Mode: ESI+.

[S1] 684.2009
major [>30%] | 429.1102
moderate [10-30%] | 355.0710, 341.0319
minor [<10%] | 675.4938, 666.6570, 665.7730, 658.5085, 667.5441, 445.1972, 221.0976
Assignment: Reads as siloxane background ion. This scan alone may not settle the call. Estimated probability 0.93. Elutes at 3.8 min.

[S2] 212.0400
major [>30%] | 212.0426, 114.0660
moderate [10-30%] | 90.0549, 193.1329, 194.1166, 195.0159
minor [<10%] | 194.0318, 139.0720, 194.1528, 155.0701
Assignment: Unknown. Elutes at 3.8 min.

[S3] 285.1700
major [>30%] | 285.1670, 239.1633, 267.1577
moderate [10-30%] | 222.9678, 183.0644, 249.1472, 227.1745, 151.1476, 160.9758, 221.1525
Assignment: Best ion formula, uncertain: C15H25O5+. This scan alone may not settle the call. Estimated probability 0.74. Elutes at 5.6 min.
Peak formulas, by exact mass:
  151.1476: C11H19+
  183.0644: C9H11O4+
  221.1525: C14H21O2+
  239.1633: C14H23O3+
  249.1472: C15H21O3+
  267.1577: C15H23O4+
  285.1670: precursor

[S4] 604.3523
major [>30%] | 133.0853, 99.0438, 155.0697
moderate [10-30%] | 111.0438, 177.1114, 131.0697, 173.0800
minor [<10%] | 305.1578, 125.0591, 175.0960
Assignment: Ion C26H54NO14+, likely [M+NH4]+ of C26H50O14; structure open. Estimated probability 0.77. Elutes at 4.1 min.
Peak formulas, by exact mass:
  99.0438: C5H7O2+
  111.0438: C6H7O2+
  125.0591: C7H9O2+
  131.0697: C6H11O3+
  133.0853: C6H13O3+
  155.0697: C8H11O3+
  173.0800: C8H13O4+
  175.0960: C8H15O4+
  177.1114: C8H17O4+
  305.1578: C14H25O7+

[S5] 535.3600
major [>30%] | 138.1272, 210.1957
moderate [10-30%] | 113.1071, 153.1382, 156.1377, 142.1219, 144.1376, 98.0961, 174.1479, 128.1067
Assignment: Fragments with one fitting formula: 153.1382 C9H17N2+, 138.1272 C9H16N+, 113.1071 C6H13N2+, 98.0961 C6H12N+. Elutes at 6.8 min.

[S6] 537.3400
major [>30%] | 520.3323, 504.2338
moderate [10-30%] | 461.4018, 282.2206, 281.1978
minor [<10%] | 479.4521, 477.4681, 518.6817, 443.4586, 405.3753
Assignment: Reads as siloxane background ion. This scan alone may not settle the call. Estimated probability 0.93. Elutes at 5.2 min.

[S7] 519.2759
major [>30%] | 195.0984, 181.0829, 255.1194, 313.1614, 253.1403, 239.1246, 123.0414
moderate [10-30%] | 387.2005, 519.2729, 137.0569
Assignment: Formula candidates: C23H44NaO11+ (score 0.14, explains 100%). Elutes at 4.5 min.

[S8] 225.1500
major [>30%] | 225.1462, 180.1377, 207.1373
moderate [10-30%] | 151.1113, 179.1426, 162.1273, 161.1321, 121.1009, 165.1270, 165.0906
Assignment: Fragments with one fitting formula: 162.1273 C11H16N+, 161.1321 C12H17+, 121.1009 C9H13+. Elutes at 5.3 min.

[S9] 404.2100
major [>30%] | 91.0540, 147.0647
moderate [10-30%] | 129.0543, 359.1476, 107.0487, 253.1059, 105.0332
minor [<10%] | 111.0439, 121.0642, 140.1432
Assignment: Fragments with one fitting formula: 140.1432 C9H18N+, 91.0540 C7H7+. Elutes at 6.3 min.

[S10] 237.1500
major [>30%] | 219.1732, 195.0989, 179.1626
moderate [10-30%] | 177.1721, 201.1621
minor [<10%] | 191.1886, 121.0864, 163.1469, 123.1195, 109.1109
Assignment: No annotation. Elutes at 6.0 min.

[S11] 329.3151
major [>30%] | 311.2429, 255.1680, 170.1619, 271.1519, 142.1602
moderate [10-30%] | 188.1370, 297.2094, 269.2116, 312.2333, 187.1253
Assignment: Ion formula C19H41N2O2+; adduct and structure open. This scan alone may not settle the call. Some main peaks are unassigned, so the spectrum may be mixed. Elutes at 6.9 min.

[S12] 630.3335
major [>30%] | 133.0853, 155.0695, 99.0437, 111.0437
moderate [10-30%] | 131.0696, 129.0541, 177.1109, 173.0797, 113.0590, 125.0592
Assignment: Formula candidates: C27H52NO15+ (score 0.18, explains 100%). Elutes at 4.6 min.

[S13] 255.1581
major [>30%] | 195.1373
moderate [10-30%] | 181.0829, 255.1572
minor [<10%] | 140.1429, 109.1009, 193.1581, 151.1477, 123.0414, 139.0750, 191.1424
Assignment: Ion C14H23O4+, likely [M+H]+ of C14H22O4; structure open. Estimated probability 0.86. Elutes at 4.1 min.
Peak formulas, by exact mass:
  109.1009: C8H13+
  139.0750: C8H11O2+
  151.1477: C11H19+
  191.1424: C13H19O+
  193.1581: C13H21O+
  195.1373: C12H19O2+
  255.1572: precursor

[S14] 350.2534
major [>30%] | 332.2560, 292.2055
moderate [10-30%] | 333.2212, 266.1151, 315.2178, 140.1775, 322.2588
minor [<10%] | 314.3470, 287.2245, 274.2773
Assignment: Precursor loses CO to 322.2588, H2O + NH3 to 315.2178. Elutes at 5.6 min.

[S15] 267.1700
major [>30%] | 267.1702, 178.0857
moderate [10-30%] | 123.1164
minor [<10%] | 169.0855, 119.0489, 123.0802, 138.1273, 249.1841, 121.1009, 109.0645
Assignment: Ion C14H23N2O3+, likely [M+H]+ of C14H22N2O3; structure open. Estimated probability 0.80. Elutes at 6.7 min.
Possible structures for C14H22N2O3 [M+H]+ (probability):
  CC1(C)CC(NC(=O)c2ccco2)CC(C)(C)N1O (0.22)
  CC1(C)CC(N2CC(=O)C=CC2=O)CC(C)(C)N1O (0.07)
  other (0.71)
Peak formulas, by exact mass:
  109.0645: C7H9O+
  119.0489: C8H7O+
  121.1009: C9H13+
  123.0802: C8H11O+
  123.1164: C9H15+
  138.1273: C9H16N+
  169.0855: C9H13O3+
  178.0857: C10H12NO2+
  267.1702: precursor

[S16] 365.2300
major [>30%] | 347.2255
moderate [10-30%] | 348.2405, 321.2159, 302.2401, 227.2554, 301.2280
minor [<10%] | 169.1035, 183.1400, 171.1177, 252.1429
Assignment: Best ion formula, uncertain: C21H33O5+. Some main peaks are unassigned, so the spectrum may be mixed. Elutes at 3.6 min.

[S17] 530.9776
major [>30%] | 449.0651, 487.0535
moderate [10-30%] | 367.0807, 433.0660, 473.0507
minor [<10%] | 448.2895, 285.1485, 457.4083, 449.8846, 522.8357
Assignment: Probably not a sample metabolite as such: salt cluster ion, C12H18O12Na6K+. This scan alone may not settle the call. Estimated probability 0.76. Elutes at 3.4 min.

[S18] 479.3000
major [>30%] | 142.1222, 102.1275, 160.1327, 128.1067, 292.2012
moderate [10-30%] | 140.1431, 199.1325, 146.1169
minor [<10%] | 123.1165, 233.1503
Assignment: Fragments with one fitting formula: 140.1431 C9H18N+, 123.1165 C9H15+, 102.1275 C6H16N+. Elutes at 6.2 min.

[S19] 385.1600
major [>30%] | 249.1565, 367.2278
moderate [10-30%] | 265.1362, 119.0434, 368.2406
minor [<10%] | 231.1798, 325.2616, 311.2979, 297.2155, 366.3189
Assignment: Ion formula C22H25O6+; adduct and structure open. This scan alone may not settle the call. Some main peaks are unassigned, so the spectrum may be mixed. Elutes at 7.0 min.

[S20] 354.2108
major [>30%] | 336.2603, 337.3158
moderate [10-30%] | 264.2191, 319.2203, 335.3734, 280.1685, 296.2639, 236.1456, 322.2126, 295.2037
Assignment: No annotation. Elutes at 4.8 min.

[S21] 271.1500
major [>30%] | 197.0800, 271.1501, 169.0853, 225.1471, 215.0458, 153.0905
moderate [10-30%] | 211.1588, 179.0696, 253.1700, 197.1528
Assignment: Formula candidates: C8H24N4O4P+ (score 0.13, explains 66%). Elutes at 3.0 min.

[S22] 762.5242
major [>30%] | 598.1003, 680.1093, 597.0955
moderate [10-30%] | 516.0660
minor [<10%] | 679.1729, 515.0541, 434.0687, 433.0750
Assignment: Best ion formula, uncertain: C40H77NO10P+. Some main peaks are unassigned, so the spectrum may be mixed. Elutes at 3.3 min.

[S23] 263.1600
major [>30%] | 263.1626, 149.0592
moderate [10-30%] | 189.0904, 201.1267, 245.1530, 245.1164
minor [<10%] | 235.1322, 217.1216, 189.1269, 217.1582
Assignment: Best ion formula, uncertain: C16H23O3+. Estimated probability 0.74. Elutes at 6.8 min.
Peak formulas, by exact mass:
  149.0592: C9H9O2+
  189.0904: C12H13O2+
  189.1269: C13H17O+
  201.1267: C14H17O+
  217.1216: C14H17O2+
  217.1582: C15H21O+
  235.1322: C14H19O3+
  245.1530: C16H21O2+
  263.1626: precursor

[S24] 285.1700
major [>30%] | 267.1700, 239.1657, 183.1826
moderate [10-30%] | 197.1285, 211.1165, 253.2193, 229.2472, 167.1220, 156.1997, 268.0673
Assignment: Precursor loses CH2O2 to 239.1657. Elutes at 4.5 min.

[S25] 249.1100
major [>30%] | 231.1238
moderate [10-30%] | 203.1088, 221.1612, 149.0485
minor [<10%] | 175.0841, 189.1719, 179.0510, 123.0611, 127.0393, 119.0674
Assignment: Ion formula C14H17O4+; adduct and structure open. This scan alone may not settle the call. Some main peaks are unassigned, so the spectrum may be mixed. Elutes at 7.0 min.

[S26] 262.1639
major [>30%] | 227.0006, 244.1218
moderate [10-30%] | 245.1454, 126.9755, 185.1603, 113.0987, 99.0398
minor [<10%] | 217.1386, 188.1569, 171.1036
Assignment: Best ion formula, uncertain: C12H24NO5+. This ion alone may not settle the call. Some main peaks are unassigned, so the spectrum may be mixed. Elutes at 5.0 min.

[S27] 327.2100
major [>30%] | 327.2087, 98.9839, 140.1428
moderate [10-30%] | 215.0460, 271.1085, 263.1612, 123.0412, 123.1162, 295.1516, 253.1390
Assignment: Fragments with one fitting formula: 140.1428 C9H18N+, 123.1162 C9H15+. Elutes at 6.3 min.

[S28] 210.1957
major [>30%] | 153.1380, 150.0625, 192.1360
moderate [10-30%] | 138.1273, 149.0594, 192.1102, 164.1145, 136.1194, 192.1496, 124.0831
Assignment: Best ion formula, uncertain: C12H24N3+. Elutes at 5.9 min.

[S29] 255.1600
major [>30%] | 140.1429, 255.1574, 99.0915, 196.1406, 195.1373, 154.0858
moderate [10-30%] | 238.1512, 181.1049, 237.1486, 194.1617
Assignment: Fragments with one fitting formula: 140.1429 C9H18N+. Elutes at 6.2 min.

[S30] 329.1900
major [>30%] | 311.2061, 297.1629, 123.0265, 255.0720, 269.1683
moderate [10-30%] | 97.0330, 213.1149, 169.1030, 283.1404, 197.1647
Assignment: Precursor loses CH4O to 297.1629, C2H4O2 to 269.1683. Elutes at 5.7 min.

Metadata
Species: Homo sapiens
Instrument: LTQ Orbitrap Velos
Material: primary human airway epithelial cells
Time: 36 h
Method: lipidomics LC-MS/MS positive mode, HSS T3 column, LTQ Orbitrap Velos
Treatment: mock infection
Study: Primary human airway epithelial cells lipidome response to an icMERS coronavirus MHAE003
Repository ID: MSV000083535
